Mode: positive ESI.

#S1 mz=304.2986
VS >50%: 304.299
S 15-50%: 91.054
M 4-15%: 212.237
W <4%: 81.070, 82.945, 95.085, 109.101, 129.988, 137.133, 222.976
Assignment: Small ions: 137.133 C10H17+, 109.101 C8H13+, 95.085 C7H11+, 91.054 C7H7+, 81.070 C6H9+. Often a marker: 91.054 (benzyl or tropylium); isomers are possible. tR 11.6 min.

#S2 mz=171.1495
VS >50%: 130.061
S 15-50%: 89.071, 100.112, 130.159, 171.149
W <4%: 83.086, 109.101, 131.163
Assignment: Small ions: 100.112 C6H14N+, 89.071 C3H9N2O+. tR 11.7 min.

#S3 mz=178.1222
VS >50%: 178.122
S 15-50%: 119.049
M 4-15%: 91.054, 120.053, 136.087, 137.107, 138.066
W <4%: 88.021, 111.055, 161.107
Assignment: Small ions: 137.107 C8H13N2+, 136.087 C7H10N3+, 91.054 C7H7+. Often a marker: 91.054 (benzyl or tropylium); isomers are possible. tR 11.7 min.

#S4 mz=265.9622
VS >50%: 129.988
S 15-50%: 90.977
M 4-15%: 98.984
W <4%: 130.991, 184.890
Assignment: Likely inorganic or metal-containing ion. Confidence 0.80. tR 11.7 min.

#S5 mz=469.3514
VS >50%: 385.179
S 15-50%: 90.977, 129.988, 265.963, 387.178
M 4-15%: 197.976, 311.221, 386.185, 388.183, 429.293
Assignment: Not annotated. tR 11.8 min.

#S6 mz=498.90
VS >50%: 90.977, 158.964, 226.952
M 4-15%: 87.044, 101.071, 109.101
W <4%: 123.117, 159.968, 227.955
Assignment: Probably not a sample metabolite as such: salt cluster ion, C7H3O10F6Na6+. Confidence 0.96. tR 11.8 min.

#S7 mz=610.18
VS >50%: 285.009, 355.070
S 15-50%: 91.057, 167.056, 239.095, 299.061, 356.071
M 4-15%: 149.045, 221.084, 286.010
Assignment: Likely siloxane background ion. Confidence 0.95. tR 11.8 min.

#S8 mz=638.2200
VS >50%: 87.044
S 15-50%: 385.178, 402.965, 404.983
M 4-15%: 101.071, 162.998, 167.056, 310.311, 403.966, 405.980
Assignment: Small ions: 101.071 C4H9N2O+, 87.044 C4H7O2+. tR 11.8 min.

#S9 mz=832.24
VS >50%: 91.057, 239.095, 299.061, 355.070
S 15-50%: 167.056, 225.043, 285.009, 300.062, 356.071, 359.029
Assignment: Likely siloxane background ion. Confidence 0.95. tR 11.8 min.

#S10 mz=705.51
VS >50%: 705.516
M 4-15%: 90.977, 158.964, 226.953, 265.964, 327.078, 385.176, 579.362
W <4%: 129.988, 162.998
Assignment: No confident match or formula. tR 11.8 min.

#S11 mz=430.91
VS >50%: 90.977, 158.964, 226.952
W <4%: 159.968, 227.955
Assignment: Likely inorganic or metal-containing ion. Confidence 0.80. tR 11.8 min.

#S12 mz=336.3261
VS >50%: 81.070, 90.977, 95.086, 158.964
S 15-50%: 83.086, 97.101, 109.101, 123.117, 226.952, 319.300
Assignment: Small ions: 123.117 C9H15+, 109.101 C8H13+, 97.101 C7H13+, 95.086 C7H11+, 83.086 C6H11+, 81.070 C6H9+. tR 11.9 min.

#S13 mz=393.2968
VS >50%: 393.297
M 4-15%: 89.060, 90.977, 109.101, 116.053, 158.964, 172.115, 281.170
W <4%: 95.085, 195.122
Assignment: Small ions: 109.101 C8H13+, 95.085 C7H11+, 89.060 C4H9O2+. Often a marker: 89.060 (polyethylene glycol unit); isomers are possible. tR 11.9 min.

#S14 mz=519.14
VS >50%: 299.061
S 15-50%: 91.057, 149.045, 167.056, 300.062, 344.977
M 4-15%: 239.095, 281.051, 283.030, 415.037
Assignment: Likely siloxane background ion. Confidence 0.95. tR 11.9 min.

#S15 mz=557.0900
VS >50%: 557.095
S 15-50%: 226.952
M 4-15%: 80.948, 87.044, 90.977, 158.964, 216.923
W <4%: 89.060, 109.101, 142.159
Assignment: Likely inorganic or metal-containing ion. Confidence 0.80. tR 11.9 min.

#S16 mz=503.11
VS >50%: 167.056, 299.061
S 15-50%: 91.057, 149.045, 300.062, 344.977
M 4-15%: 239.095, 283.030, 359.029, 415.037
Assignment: Likely siloxane background ion. Confidence 0.95. tR 11.9 min.

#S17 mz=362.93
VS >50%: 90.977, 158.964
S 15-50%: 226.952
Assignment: Probably not a sample metabolite as such: salt cluster ion, C2H9O10SNa6+. Confidence 0.97. tR 11.9 min.

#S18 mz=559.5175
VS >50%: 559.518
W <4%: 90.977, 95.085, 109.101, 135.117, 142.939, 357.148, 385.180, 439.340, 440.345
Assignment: Small ions: 135.117 C10H15+, 109.101 C8H13+, 95.085 C7H11+. tR 12.0 min.

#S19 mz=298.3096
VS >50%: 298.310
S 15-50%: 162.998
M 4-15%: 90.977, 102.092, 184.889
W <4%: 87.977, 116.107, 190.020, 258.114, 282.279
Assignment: Small ions: 102.092 C5H12NO+. tR 12.0 min.

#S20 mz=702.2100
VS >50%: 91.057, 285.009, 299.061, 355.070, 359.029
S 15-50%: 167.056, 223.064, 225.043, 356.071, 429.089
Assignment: Likely siloxane background ion. Confidence 0.95. tR 12.0 min.

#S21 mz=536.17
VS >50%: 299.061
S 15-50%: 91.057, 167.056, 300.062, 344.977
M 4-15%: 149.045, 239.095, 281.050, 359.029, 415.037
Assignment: Likely siloxane background ion. Confidence 0.95. tR 12.0 min.

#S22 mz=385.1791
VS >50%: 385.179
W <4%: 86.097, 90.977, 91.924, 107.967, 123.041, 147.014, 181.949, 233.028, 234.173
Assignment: Small ions: 86.097 C5H12N+. Often a marker: 86.097 (leucine or isoleucine immonium); isomers are possible. tR 12.0 min.

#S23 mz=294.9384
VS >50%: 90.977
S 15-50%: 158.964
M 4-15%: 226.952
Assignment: Likely inorganic or metal-containing ion. Confidence 0.80. tR 12.0 min.

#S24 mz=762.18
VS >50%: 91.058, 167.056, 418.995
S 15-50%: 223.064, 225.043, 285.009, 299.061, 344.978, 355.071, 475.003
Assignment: Likely siloxane background ion. Confidence 0.95. tR 12.1 min.

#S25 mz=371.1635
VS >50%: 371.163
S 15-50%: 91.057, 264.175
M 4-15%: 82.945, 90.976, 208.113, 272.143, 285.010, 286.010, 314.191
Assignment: Likely siloxane background ion. This scan alone may not settle the call. Confidence 0.90. tR 12.1 min.

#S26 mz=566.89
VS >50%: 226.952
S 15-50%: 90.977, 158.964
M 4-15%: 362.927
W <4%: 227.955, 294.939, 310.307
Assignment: Likely inorganic or metal-containing ion. Confidence 0.80. tR 12.1 min.

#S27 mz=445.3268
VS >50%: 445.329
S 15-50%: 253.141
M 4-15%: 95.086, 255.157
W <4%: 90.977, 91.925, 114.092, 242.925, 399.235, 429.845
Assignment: Small ions: 114.092 C6H12NO+, 95.086 C7H11+. tR 12.1 min.

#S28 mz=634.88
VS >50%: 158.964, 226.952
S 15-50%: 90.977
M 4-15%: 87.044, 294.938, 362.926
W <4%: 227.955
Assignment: Likely inorganic or metal-containing ion. Confidence 0.80. tR 12.1 min.

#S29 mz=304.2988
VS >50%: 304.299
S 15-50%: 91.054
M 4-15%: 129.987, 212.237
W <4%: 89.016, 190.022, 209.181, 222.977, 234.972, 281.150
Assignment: Small ions: 91.054 C7H7+. Often a marker: 91.054 (benzyl or tropylium); isomers are possible. tR 12.2 min.

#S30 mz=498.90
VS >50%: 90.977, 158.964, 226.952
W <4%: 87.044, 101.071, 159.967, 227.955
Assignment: Probably not a sample metabolite as such: salt cluster ion, C7H3O10F6Na6+. Confidence 0.96. tR 12.2 min.

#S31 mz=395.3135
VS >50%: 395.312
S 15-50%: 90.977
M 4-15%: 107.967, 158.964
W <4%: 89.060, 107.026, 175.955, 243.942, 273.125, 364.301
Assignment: Small ions: 89.060 C4H9O2+. tR 12.2 min.

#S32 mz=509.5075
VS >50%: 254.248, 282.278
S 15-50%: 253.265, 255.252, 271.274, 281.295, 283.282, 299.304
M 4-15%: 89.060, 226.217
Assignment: Small ions: 89.060 C4H9O2+. tR 12.2 min.

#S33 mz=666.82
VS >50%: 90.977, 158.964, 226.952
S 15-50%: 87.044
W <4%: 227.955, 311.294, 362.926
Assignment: Likely inorganic or metal-containing ion. Confidence 0.80. tR 12.3 min.

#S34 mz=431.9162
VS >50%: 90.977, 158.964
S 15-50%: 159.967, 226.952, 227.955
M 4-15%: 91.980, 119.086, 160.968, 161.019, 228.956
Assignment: Likely inorganic or metal-containing ion. Confidence 0.80. tR 12.3 min.

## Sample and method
Source given for the study: environmental samples
Acquired on: Q Exactive
Study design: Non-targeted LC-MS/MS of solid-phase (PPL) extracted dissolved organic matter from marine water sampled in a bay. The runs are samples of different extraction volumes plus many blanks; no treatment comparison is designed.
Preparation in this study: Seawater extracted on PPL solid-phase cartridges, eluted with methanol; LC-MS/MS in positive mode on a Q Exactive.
Run details: material: seawater dissolved organic matter; extract: PPL solid-phase extraction; method: positive mode
Data set: Marine DOM Hawaii K-Bay Survey
